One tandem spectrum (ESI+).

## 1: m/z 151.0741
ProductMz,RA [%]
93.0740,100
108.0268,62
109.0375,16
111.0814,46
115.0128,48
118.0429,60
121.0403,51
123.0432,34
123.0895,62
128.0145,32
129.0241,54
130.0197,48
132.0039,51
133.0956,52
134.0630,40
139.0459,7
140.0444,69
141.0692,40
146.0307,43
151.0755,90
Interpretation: Losses from the precursor: C2H4 to 123.0432. Fragments with one fitting formula: 111.0814 C7H11O+. Eluted at 79 s.

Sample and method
Listed for the study as a whole: Homo sapiens, environmental samples
Mass spectrometer: maXis
Preparation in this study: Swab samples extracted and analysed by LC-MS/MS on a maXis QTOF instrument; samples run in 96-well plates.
Material: house wall surface
Project: Amazon skin and environmental samples
Tags: Amazon, skin, environment
Accession: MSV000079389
